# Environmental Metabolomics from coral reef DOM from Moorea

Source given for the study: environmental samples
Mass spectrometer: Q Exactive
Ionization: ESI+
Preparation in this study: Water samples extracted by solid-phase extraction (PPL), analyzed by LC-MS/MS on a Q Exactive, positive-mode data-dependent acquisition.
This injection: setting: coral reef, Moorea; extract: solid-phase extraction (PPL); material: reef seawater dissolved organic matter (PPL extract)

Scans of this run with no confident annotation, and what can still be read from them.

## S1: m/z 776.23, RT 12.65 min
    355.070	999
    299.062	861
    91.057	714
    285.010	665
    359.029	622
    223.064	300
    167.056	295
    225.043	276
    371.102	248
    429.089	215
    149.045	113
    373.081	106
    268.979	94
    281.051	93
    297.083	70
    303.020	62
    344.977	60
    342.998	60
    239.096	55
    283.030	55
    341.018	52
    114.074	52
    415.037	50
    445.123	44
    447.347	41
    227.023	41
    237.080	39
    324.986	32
Reads as siloxane background ion.

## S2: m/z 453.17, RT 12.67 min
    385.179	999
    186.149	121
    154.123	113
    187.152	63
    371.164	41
Small ions: 154.123 C9H16NO+.

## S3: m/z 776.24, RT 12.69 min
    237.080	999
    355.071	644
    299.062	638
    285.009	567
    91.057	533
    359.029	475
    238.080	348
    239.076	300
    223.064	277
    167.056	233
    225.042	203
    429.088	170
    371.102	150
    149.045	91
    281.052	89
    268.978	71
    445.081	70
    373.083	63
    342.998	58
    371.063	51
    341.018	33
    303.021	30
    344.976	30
Reads as siloxane background ion.

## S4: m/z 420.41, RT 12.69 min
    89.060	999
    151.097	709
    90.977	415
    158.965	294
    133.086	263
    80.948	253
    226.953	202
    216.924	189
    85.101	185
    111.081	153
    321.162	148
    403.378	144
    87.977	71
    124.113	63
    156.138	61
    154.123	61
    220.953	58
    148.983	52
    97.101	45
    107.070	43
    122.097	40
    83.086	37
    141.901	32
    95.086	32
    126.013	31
Small ions: 154.123 C9H16NO+, 151.097 C6H15O4+, 133.086 C6H13O3+, 124.113 C8H14N+, 111.081 C7H11O+, 89.060 C4H9O2+, 85.101 C6H13+. Often a marker: 133.086 (polyethylene glycol unit), 89.060 (polyethylene glycol unit); isomers are possible.

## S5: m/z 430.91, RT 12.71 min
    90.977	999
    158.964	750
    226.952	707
Reads as inorganic or metal-containing ion.

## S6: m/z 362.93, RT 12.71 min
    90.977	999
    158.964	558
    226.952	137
Reads as salt cluster ion (C2H9O10SNa6+).

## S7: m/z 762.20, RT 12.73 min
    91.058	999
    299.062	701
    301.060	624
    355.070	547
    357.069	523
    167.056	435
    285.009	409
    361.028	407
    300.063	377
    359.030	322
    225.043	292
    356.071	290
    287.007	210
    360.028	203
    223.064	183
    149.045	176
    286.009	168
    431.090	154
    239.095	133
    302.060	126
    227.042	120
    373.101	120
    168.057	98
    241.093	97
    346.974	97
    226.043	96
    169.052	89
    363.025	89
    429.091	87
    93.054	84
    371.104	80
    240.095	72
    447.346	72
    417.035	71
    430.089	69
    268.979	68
Small ions: 149.045 C5H9O5+, 93.054 C3H9O3+.

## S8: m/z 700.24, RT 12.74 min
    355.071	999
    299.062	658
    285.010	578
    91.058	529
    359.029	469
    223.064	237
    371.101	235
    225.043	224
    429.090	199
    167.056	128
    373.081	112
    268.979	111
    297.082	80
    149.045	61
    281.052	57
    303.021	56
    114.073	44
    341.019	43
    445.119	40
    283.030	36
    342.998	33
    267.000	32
Reads as siloxane background ion.
